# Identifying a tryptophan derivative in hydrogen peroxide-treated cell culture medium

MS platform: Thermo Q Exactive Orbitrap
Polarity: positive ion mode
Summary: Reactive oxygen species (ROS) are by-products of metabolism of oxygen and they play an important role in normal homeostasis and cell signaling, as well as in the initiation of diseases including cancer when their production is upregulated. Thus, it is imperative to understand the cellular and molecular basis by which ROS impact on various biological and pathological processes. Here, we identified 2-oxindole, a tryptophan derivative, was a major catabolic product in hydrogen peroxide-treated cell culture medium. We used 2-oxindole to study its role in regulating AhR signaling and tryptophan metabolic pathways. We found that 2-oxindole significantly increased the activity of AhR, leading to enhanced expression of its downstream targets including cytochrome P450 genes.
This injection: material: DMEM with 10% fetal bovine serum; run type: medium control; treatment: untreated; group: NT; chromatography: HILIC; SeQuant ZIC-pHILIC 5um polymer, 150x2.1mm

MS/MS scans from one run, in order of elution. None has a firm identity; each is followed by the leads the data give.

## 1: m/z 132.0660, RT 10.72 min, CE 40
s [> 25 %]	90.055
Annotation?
Mass differences fit C2H2O to 90.055. The spectrum may be mixed.

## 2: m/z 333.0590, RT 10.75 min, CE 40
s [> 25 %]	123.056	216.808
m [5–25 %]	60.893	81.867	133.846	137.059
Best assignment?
Reads as multiply charged ion. This ion alone may not settle the call. The spectrum may be mixed.

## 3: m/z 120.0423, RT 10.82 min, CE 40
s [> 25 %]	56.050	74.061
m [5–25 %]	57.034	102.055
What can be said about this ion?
Not annotated. The spectrum may be mixed.

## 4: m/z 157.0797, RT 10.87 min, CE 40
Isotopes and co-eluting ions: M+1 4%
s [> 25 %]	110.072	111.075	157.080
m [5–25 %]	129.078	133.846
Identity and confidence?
Ion formula C6H10N3O2+; adduct and structure open. The selected precursor is its M+1 isotope peak.

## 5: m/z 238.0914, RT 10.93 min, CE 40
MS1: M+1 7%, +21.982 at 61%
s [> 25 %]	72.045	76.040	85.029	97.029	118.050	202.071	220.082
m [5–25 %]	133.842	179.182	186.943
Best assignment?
C8H16NO7+; most likely C8H15NO7 as [M+H]+. No structure assigned.
Structure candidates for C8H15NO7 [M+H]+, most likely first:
NCC(=O)OCC(O)C(O)C(O)C(O)C=O: 0.07
NCC(=O)OC(C=O)C(O)C(O)C(O)CO: 0.06
O=C(O)CNC1OC(CO)C(O)C(O)C1O: 0.06
other: 0.81
Peak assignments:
220.082 C8H14NO6+ loss of H2O
202.071 C8H12NO5+ loss of 2 H2O
118.050 C4H8NO3+
97.029 C5H5O2+
85.029 C4H5O2+
76.040 C2H6NO2+
72.045 C3H6NO+

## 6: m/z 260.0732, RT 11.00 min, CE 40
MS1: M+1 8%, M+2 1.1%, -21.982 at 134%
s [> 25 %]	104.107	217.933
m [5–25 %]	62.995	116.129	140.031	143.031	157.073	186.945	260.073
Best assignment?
Ion formula C8H15NNaO7+; adduct and structure open. This ion alone may not settle the call.

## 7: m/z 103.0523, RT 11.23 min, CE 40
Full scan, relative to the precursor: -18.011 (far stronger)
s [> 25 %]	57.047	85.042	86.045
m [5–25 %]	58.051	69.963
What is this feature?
Mass differences fit H2O to 85.042, CH2O2 to 57.047.

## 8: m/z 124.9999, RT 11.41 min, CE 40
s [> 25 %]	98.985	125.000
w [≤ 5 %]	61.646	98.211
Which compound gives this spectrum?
Ion formula C2H6O4P+; adduct and structure open. Possibly formed in the source.
Peak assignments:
125.000 precursor
98.985 H4O4P+ loss of C2H2

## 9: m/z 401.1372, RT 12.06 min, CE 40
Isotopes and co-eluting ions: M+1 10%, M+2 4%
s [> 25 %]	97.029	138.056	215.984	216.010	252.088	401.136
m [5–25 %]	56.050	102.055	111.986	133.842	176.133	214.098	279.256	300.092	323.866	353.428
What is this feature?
Unknown.

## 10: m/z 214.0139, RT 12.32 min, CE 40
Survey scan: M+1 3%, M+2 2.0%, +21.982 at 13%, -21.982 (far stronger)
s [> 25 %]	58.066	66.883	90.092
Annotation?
Tentative composition C5H10Cl2N3O2+.

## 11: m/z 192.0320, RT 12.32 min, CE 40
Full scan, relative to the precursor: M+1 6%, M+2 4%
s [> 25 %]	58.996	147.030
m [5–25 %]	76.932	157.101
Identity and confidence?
Ion formula C6H10NO4S+; adduct and structure open. This scan alone may not settle the call. Much of the strong signal is not assigned to this ion.

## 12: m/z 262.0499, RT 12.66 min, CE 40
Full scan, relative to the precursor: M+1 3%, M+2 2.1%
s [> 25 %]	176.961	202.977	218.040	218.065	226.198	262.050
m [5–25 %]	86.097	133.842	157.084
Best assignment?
Mass differences fit C3H9N to 202.977.

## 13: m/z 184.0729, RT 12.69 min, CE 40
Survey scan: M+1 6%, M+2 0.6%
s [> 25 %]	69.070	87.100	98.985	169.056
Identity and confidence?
Ion formula C5H15NO4P+; adduct and structure open. Much of the strong signal is not assigned to this ion.

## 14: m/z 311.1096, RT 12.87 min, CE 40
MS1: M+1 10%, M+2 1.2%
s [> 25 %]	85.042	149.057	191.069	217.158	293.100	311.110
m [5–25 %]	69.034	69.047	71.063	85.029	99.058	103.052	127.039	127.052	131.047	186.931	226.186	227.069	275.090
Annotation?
Mass differences fit H2O to 293.100, 2 H2O to 275.090, C6H10O5 to 149.057, C6H12O6 to 131.047.

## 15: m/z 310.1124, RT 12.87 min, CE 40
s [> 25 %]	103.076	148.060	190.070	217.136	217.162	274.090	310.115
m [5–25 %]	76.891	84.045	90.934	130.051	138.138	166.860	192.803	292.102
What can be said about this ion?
Tentative composition C11H20NO9+.

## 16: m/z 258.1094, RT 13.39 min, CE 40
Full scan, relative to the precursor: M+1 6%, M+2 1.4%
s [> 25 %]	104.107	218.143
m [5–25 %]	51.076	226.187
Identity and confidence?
Tentative composition C8H21NO6P+. Much of the strong signal is not assigned to this ion.
